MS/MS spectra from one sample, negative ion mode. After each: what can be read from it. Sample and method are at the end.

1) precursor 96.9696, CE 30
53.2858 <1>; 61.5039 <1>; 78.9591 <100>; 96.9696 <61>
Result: Ion formula H2O4P-; adduct and structure open. May be an in-source fragment. RT = 5.8 min.
Peak formulas, by exact mass: 78.9591 O3P-; 96.9696 precursor

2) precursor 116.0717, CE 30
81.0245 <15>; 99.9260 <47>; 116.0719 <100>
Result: Tentative composition C5H10NO2-. A better scan would help confirm this. The spectrum may be mixed. RT = 5.9 min

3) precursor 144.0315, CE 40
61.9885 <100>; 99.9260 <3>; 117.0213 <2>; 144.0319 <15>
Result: Tentative composition C6H2N5-. Some main peaks are unassigned, so the spectrum may be mixed. The spectrum may be mixed. RT = 5.9 min

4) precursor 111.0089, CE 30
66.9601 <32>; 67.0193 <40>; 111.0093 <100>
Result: Ion formula C5H3O3-; adduct and structure open. A better scan would help confirm this. The spectrum may be mixed. RT = 5.9 min.
Peak formulas, by exact mass: 67.0193 C4H3O-; 111.0093 precursor

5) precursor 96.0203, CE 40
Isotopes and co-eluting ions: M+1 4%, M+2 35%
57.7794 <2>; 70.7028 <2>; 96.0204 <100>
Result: Ion formula C3H2N3O-; adduct and structure open. A better scan would help confirm this. RT = 6.0 min

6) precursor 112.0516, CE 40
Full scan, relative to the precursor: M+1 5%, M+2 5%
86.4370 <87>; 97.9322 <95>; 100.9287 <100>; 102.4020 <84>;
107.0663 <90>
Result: Tentative composition C4H6N3O-. Some main peaks are unassigned, so the spectrum may be mixed. RT = 6.0 min

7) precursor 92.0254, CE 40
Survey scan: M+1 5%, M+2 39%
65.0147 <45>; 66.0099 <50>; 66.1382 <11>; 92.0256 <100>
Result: Likely formula C4H3N3 ([M-H]-, ion C4H2N3-). RT = 6.0 min.
Peak formulas, by exact mass: 65.0147 C3HN2-; 92.0256 precursor

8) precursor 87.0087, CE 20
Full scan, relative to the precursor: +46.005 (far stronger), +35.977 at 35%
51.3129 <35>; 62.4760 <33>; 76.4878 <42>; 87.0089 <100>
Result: Tentative composition C3H3O3-. Another ion of the same compound would help confirm this. RT = 6.0 min

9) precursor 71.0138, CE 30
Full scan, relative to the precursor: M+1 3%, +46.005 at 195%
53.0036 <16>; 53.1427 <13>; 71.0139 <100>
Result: Ion formula C3H3O2-; adduct and structure open. May be an in-source fragment. RT = 6.1 min.
Peak formulas, by exact mass: 53.0036 C3HO-; 71.0139 precursor

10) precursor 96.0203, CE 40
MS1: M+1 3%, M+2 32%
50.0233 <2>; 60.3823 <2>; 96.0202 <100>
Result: Ion formula C3H2N3O-; adduct and structure open. A better scan would help confirm this. RT = 6.1 min

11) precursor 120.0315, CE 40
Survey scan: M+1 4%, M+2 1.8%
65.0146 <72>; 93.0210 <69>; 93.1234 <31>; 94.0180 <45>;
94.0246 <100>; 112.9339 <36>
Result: Likely formula C4H3N5 ([M-H]-, ion C4H2N5-). Some main peaks are unassigned, so the spectrum may be mixed. RT = 6.1 min

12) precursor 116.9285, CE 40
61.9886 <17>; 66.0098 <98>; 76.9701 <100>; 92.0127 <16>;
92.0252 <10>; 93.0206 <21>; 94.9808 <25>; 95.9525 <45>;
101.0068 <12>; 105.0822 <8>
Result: Likely inorganic or metal-containing ion. RT = 6.1 min

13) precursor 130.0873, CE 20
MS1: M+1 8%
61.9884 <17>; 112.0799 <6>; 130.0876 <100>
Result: Tentative composition C6H12NO2-. A better scan would help confirm this. RT = 6.1 min

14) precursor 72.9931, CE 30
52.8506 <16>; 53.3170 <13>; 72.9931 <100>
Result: Ion formula C2HO3-; adduct and structure open. Another ion of the same compound would help confirm this. The spectrum may be mixed. RT = 6.1 min

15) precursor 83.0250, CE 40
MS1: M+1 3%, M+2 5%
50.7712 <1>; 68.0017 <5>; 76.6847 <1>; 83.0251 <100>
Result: Likely formula C3H4N2O ([M-H]-, ion C3H3N2O-). A better scan would help confirm this. RT = 6.2 min.
Peak formulas, by exact mass: 68.0017 C2N2O-•; 83.0251 precursor

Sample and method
Instrument: Thermo Orbitrap Exploris 120
Preparation in this study: 25 mg colon homogenized in 80% methanol, extracted at -20°C, dried, reconstituted; HILIC (Atlantis BEH Z-HILIC) LC-MS on Orbitrap Exploris 120, negative ESI, m/z 70-1050; pooled QC.
Method: QC scan range m/z 70-160
Run type: pooled QC
This injection: chromatography: HILIC; Atlantis Premier BEH Z-HILIC Column (2.1 × 100 mm, 1.7 μm); material: Colon
Study: Untargeted metabolomics of the colon tissues from TIGARf/f mice and TIGARf/fVil1-Cre mice
Accession: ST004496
